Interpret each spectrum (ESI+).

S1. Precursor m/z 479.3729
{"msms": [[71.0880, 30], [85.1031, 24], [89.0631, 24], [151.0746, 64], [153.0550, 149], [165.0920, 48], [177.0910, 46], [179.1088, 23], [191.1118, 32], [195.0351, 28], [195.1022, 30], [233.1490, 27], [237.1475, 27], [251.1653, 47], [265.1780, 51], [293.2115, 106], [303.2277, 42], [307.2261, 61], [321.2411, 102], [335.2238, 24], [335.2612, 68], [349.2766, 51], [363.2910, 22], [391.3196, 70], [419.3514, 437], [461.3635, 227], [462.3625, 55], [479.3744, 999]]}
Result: Likely formula C29H50O5 ([M+H]+, ion C29H51O5+). Estimated probability 0.83. Retention 4.2 min.
Peak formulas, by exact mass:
  151.0746 C9H11O2+
  153.0550 C8H9O3+
  165.0920 C10H13O2+
  177.0910 C11H13O2+
  195.1022 C11H15O3+
  237.1475 C14H21O3+
  251.1653 C15H23O3+
  265.1780 C16H25O3+
  293.2115 C18H29O3+
  307.2261 C19H31O3+
  321.2411 C20H33O3+
  335.2238 C20H31O4+
  363.2910 C23H39O3+
  391.3196 C25H43O3+ loss of C4H8O2
  419.3514 C27H47O3+ loss of C2H4O2
  461.3635 C29H49O4+ loss of H2O
  479.3744 C29H51O5+ precursor

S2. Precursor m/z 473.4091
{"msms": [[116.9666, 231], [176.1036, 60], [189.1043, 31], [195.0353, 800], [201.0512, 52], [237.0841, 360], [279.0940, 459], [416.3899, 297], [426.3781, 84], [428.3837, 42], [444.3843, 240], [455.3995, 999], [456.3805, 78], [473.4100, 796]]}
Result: Composition C30H53N2O2+; not identified further. This scan alone may not settle the call. Retention 4.3 min.

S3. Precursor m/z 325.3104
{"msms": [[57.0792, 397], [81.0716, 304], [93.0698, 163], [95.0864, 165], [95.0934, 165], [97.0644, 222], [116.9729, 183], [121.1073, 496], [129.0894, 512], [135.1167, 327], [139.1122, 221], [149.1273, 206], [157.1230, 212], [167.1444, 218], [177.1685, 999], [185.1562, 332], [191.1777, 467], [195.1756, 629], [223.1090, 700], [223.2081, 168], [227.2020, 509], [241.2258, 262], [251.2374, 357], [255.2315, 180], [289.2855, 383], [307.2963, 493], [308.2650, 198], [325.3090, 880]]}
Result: Best ion formula, uncertain: C21H41O2+. Retention 4.0 min.

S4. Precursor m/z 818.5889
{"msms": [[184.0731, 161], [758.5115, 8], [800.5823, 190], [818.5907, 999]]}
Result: Likely formula C44H84NO10P ([M+H]+, ion C44H85NO10P+). Class: Glycerophospholipids. Estimated probability 0.80. Retention 4.2 min.
Peak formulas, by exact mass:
  184.0731 C5H15NO4P+
  800.5823 C44H83NO9P+ loss of H2O
  818.5907 C44H85NO10P+ precursor

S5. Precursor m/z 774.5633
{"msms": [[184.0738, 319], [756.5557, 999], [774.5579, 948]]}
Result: Tentatively the lipid PC 34:2;O (C42H80NO9P, [M+H]+). Estimated probability 0.64. Retention 4.4 min.
Peak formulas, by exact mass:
  184.0738 C5H15NO4P+
  756.5557 C42H79NO8P+ loss of H2O
  774.5579 C42H81NO9P+ precursor

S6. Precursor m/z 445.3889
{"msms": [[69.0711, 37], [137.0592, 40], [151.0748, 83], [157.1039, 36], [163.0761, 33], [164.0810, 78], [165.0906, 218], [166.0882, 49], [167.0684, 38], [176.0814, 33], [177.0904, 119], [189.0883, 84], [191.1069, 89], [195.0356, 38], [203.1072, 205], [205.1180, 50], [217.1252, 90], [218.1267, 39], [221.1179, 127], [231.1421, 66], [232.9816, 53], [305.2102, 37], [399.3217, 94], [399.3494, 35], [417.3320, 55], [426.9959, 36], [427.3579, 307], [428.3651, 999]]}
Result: Formula candidates: C27H49N4O+ (56% of fragment height). The first would be C27H48N4O as [M+H]+. Assuming C27H49N4O+: assigned ions: 428.3651 C27H46N3O+, 164.0810 C8H10N3O+. Retention 4.4 min.

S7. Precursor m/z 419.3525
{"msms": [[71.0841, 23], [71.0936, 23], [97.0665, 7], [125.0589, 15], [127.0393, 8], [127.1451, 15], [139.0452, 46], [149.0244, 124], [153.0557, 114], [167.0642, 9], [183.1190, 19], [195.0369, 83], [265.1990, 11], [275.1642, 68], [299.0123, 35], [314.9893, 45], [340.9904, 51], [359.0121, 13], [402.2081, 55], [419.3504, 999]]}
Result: Best ion formula, uncertain: C27H47O3+. Retention 4.2 min.

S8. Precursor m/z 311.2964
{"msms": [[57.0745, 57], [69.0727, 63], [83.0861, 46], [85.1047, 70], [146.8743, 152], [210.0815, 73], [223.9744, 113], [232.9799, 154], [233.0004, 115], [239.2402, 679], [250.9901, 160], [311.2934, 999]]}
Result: Composition C20H39O2+; not identified further. This scan alone may not settle the call. Retention 3.9 min.

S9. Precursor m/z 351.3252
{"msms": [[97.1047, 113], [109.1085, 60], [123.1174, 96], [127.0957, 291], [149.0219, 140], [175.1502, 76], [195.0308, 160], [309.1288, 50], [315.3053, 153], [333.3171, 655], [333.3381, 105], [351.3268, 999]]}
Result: Best ion formula, uncertain: C23H43O2+. Estimated probability 0.66. Retention 4.0 min.
Peak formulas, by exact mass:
  123.1174 C9H15+
  315.3053 C23H39+ loss of 2 H2O
  333.3171 C23H41O+ loss of H2O
  351.3268 C23H43O2+ precursor

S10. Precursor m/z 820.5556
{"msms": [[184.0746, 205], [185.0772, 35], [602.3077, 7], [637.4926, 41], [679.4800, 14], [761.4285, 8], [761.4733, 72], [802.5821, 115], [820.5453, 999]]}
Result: Likely formula C46H78NO9P ([M+H]+, ion C46H79NO9P+). This scan alone may not settle the call. Estimated probability 0.73. Retention 4.4 min.
Peak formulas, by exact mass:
  761.4733 C43H70O9P+ loss of C3H9N
  820.5453 C46H79NO9P+ precursor

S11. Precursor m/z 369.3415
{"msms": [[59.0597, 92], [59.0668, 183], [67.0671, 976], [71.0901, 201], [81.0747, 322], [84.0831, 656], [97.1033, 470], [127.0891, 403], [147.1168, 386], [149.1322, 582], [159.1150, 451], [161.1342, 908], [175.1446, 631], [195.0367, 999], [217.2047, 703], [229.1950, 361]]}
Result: Fragments with one fitting formula: 149.1322 C11H17+, 147.1168 C11H15+, 59.0597 C2H7N2+. Retention 4.1 min.

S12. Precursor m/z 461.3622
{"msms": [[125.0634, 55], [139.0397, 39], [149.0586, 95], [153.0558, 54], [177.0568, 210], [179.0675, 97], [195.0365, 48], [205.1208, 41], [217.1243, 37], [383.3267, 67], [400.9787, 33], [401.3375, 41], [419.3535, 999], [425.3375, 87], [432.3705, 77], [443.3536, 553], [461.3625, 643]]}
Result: Best ion formula, uncertain: C29H49O4+. This scan alone may not settle the call. Estimated probability 0.88. Retention 4.4 min.
Peak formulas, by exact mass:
  149.0586 C9H9O2+
  153.0558 C8H9O3+
  205.1208 C13H17O2+
  419.3535 C27H47O3+ loss of C2H2O
  443.3536 C29H47O3+ loss of H2O
  461.3625 C29H49O4+ precursor

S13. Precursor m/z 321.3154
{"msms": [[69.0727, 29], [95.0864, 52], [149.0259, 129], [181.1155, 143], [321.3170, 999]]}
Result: Best ion formula, uncertain: C22H41O+. This scan alone may not settle the call. Retention 4.5 min.

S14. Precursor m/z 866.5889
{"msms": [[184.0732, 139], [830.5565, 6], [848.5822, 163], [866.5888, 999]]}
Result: Probably PC 40:6;O2, C48H84NO10P, as [M+H]+. Estimated probability 0.73. Retention 4.4 min.
Peak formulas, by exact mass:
  184.0732 C5H15NO4P+
  848.5822 C48H83NO9P+ loss of H2O
  866.5888 C48H85NO10P+ precursor

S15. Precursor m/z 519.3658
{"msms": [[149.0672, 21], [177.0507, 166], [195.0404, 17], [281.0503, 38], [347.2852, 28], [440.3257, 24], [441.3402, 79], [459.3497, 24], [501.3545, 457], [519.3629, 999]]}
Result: Best ion formula, uncertain: C29H52NaO6+. Estimated probability 0.76. Retention 4.3 min.
Structure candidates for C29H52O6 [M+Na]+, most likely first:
  0.17 CCCCCCCCCCCCCCCCC(O)CC1CC(O)CC2(CC3OC(=O)CCC3O2)O1 (in silico)
  0.83 something else
Peak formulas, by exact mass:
  459.3497 C29H47O4+ loss of H5NaO2
  501.3545 C29H50NaO5+ loss of H2O
  519.3629 C29H52NaO6+ precursor

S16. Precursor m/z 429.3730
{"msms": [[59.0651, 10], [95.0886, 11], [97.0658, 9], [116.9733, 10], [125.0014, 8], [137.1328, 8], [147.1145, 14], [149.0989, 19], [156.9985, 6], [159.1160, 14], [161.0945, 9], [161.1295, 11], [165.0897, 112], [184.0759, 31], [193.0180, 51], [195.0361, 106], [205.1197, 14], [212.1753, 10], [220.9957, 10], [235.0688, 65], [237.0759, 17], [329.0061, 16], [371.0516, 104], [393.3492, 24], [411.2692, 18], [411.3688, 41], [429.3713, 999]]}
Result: Composition C29H49O2+; not identified further. This scan alone may not settle the call. Retention 4.4 min.

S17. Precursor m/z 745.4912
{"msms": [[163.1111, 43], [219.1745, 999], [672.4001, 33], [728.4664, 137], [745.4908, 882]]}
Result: Tentatively CC(C)(C)c1cc(Cn2c(=O)n(Cc3cc(C(C)(C)C)c(O)c(C(C)(C)C)c3)c(=O)n(Cc3cc(C(C)(C)C)c(O)c(C(C)(C)C)c3)c2=O)ccc1O (C44H61N3O6, [M+NH4]+). Class: Benzene and substituted derivatives. Estimated probability 0.67. Retention 4.2 min.
Structure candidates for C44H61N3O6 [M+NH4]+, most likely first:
  0.67 CC(C)(C)c1cc(Cn2c(=O)n(Cc3cc(C(C)(C)C)c(O)c(C(C)(C)C)c3)c(=O)n(Cc3cc(C(C)(C)C)c(O)c(C(C)(C)C)c3)c2=O)ccc1O
  0.33 something else
Peak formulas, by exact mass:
  163.1111 C11H15O+
  219.1745 C15H23O+
  728.4664 C44H62N3O6+ loss of NH3
  745.4908 C44H65N4O6+ precursor

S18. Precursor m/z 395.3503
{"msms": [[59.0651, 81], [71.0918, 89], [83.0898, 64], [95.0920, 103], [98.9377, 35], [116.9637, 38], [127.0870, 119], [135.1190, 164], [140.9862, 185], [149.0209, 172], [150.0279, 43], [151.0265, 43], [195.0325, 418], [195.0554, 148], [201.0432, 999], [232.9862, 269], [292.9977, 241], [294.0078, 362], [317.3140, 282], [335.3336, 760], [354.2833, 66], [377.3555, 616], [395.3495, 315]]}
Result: Best ion formula, uncertain: C25H47O3+. This scan alone may not settle the call. Some main peaks are unassigned, so the spectrum may be mixed. Retention 4.0 min.

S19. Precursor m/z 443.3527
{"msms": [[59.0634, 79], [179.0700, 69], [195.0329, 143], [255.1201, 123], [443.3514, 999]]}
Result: Best ion formula, uncertain: C29H47O3+. Retention 4.5 min.

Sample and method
Source given for the study: Homo sapiens/Rattus norvegicus
Study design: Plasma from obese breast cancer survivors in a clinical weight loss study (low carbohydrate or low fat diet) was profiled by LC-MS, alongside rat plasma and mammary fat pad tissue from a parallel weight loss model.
Method: QTOF positive mode
Study: Metabolomics Workbench ST000661 - GNPS - CHOICE clinical weight loss study
Tags: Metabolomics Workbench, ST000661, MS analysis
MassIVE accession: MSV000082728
